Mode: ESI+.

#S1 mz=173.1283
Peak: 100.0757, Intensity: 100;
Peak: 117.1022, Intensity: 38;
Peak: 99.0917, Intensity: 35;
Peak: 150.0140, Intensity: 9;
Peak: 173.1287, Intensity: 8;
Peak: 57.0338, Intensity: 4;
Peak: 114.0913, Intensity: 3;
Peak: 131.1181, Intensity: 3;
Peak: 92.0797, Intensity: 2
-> [M+H]+ of C8H16N2O2; best candidate, uncertain: N-[2-(propanoylamino)ethyl]propanamide, CCC(=O)NCCNC(=O)CC. Observed at 7.8 min.
Structure candidates for C8H16N2O2 [M+H]+, most likely first: N-[2-(propanoylamino)ethyl]propanamide, CCC(=O)NCCNC(=O)CC, p=0.52; other, p=0.48
Peaks: 99.0917 = C5H11N2+; 100.0757 = C5H10NO+; 117.1022 = C5H13N2O+; 173.1287 = precursor

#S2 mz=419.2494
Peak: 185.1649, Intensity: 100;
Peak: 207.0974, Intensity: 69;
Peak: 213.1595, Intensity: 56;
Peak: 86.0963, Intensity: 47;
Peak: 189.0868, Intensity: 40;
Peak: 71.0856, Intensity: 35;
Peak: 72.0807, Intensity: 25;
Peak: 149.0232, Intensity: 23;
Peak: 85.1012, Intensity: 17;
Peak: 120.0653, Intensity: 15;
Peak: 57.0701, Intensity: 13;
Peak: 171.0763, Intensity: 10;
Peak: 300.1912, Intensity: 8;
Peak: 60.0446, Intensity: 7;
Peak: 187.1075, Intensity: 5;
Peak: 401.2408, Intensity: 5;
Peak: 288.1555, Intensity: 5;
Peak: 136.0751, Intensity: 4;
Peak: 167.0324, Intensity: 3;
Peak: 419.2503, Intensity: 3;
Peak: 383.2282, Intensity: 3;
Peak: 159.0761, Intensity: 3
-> Ion C18H35N4O7+, likely [M+H]+ of C18H34N4O7; structure open. Likely class: Polypeptides. Observed at 7.8 min.
Structure candidates for C18H34N4O7 [M+H]+, most likely first: CC(C)CC(N)C(=O)NC(C(=O)NC(CO)C(=O)NC(C(=O)O)C(C)O)C(C)C (in silico), p=0.05; CCC(C)C(N)C(=O)NC(C(=O)NC(CO)C(=O)NC(C(=O)O)C(C)O)C(C)C (in silico), p=0.03; CC(C)CC(N)C(=O)NC(C(=O)NC(C(=O)NC(CO)C(=O)O)C(C)O)C(C)C (in silico), p=0.03; other, p=0.89
Peaks: 57.0701 = C4H9+; 60.0446 = C2H6NO+; 71.0856 = C5H11+; 72.0807 = C4H10N+; 85.1012 = C6H13+; 86.0963 = C5H12N+; 120.0653 = C4H10NO3+; 149.0232 = C8H5O3+; 171.0763 = C7H11N2O3+; 185.1649 = C10H21N2O+; 187.1075 = C8H15N2O3+; 189.0868 = C7H13N2O4+; 207.0974 = C7H15N2O5+; 213.1595 = C11H21N2O2+; 288.1555 = C12H22N3O5+; 300.1912 = C14H26N3O4+; 401.2408 = C18H33N4O6+; 419.2503 = precursor

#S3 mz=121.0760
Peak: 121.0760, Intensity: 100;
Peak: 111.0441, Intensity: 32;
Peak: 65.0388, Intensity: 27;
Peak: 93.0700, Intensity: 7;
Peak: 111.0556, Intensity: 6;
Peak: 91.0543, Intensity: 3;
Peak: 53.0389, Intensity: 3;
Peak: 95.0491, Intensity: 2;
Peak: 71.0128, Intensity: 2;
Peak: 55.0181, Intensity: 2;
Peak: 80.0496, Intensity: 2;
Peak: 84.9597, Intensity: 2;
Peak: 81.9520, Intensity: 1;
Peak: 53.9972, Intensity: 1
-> The ion is C7H9N2+. Observed at 7.9 min.

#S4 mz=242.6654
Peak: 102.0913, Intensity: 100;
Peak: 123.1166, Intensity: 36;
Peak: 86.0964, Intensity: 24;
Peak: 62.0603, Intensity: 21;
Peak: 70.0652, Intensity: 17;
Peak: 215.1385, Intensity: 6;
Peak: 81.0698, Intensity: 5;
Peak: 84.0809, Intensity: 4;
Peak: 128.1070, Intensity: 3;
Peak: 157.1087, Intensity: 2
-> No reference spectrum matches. No formula scored well. Observed at 7.9 min.

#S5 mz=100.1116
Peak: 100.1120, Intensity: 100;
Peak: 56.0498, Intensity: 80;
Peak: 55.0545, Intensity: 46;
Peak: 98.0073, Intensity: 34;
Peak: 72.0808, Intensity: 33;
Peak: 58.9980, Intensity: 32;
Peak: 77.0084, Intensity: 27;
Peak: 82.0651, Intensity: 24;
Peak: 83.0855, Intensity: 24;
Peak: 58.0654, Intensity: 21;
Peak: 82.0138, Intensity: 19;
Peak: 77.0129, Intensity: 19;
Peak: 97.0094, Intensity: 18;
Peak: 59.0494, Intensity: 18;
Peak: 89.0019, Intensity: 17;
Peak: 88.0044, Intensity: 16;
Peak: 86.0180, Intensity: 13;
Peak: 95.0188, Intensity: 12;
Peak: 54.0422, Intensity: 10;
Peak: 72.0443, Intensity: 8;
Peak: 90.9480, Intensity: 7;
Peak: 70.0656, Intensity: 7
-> Ion C6H14N+, likely [M+H]+ of C6H13N; structure open. Observed at 8.0 min.

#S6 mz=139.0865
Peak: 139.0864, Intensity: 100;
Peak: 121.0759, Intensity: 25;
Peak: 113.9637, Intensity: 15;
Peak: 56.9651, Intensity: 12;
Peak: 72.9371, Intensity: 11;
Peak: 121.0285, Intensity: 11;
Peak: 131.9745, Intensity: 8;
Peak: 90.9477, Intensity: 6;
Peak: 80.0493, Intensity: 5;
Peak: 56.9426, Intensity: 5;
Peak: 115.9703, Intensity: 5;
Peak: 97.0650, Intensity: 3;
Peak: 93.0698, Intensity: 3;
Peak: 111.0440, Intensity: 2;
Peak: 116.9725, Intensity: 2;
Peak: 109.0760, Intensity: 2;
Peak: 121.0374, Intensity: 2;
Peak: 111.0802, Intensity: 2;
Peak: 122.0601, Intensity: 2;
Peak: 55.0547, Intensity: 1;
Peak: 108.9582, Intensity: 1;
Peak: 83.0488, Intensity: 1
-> The ion is C7H11N2O+. A better scan would help confirm this. Observed at 8.0 min.

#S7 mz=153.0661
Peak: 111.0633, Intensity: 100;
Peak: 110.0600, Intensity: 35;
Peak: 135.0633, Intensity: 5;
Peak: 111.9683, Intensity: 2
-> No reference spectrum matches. No formula scored well. Precursor loses HNCO to 110.0600. Low-mass fragments fit 110.0600 C6H8NO+. Observed at 8.0 min.

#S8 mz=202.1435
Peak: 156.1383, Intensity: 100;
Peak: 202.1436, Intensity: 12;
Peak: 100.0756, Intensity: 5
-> Ion C10H20NO3+, likely [M+H]+ of C10H19NO3; structure open. Likely class: Carboxylic acids and derivatives. Observed at 8.0 min.
Peaks: 100.0756 = C5H10NO+; 156.1383 = C9H18NO+; 202.1436 = precursor

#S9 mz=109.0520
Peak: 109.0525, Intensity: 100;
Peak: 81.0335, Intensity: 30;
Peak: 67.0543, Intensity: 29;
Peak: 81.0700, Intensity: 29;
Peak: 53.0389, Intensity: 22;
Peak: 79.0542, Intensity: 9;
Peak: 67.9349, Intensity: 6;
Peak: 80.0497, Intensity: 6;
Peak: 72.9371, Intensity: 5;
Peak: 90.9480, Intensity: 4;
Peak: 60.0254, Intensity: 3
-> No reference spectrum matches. No formula scored well. Low-mass fragments fit 81.0335 C5H5O+, 80.0497 C5H6N+, 79.0542 C6H7+, 67.0543 C5H7+, 53.0389 C4H5+. Observed at 8.0 min.

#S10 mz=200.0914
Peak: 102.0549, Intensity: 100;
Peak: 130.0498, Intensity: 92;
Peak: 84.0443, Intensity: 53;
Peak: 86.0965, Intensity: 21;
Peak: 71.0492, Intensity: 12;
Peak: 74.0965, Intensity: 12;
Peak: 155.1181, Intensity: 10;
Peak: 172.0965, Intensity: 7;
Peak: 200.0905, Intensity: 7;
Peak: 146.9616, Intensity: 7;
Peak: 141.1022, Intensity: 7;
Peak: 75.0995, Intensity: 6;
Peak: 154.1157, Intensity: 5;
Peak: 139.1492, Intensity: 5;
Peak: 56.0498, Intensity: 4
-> [M+H-H2O]+ of C9H15NO5, probably 2-(butanoylamino)pentanedioic acid, CCCC(=O)NC(CCC(=O)O)C(=O)O. Observed at 8.1 min.
Structure candidates for C9H15NO5 [M+H-H2O]+, most likely first: 2-(butanoylamino)pentanedioic acid, CCCC(=O)NC(CCC(=O)O)C(=O)O, p=0.74; other, p=0.26
Peaks: 71.0492 = C4H7O+; 84.0443 = C4H6NO+; 86.0965 = C5H12N+; 102.0549 = C4H8NO2+; 130.0498 = C5H8NO3+; 172.0965 = C8H14NO3+; 200.0905 = precursor

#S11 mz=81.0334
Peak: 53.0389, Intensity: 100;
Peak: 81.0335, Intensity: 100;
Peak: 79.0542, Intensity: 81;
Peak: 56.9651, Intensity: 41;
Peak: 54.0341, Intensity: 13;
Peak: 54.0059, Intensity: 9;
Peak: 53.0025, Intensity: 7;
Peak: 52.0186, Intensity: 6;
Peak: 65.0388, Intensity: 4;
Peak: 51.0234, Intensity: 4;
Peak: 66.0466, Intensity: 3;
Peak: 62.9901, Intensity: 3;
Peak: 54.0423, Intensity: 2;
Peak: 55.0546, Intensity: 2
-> The ion is C5H5O+. Observed at 8.1 min.

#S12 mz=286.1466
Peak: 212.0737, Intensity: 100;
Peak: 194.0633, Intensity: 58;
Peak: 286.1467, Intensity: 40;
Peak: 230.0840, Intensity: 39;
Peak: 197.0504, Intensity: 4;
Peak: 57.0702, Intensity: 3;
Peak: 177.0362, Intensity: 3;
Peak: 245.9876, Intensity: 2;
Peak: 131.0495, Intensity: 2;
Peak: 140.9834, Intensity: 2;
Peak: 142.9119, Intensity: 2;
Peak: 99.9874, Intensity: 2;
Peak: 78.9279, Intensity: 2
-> Ion C14H24NO3S+, likely [M+H]+ of C14H23NO3S; structure open. Observed at 8.1 min.
Peaks: 212.0737 = C10H14NO2S+; 230.0840 = C10H16NO3S+; 286.1467 = precursor

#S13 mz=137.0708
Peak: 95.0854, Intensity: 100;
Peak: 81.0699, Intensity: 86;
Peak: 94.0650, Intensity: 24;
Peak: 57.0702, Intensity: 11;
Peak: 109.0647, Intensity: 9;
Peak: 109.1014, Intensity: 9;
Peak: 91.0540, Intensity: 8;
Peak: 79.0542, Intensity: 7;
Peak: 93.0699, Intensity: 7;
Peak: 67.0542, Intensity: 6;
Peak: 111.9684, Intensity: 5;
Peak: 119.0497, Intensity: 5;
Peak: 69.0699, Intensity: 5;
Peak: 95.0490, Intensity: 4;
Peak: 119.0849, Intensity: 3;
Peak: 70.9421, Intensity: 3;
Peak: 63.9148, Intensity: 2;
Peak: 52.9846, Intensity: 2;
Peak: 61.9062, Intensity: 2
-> The ion is C7H9N2O+. Observed at 8.1 min.

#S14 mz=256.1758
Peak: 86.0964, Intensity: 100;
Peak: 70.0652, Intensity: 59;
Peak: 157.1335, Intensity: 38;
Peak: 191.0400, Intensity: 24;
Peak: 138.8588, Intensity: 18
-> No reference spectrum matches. No formula scored well. Low-mass fragments fit 157.1335 C8H17N2O+. Observed at 8.1 min.

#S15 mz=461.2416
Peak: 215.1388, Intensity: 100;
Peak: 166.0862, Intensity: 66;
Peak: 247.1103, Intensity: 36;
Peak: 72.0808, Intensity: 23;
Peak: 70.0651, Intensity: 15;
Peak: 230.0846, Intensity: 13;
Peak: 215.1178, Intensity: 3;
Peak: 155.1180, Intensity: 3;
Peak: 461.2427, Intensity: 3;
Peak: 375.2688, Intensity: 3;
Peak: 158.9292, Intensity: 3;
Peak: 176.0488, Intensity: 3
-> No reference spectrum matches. No formula scored well. Low-mass fragments fit 72.0808 C4H10N+, 70.0651 C4H8N+. Observed at 8.2 min.

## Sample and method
Source: Homo sapiens
Method: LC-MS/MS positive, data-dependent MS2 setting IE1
Material: breast milk
Data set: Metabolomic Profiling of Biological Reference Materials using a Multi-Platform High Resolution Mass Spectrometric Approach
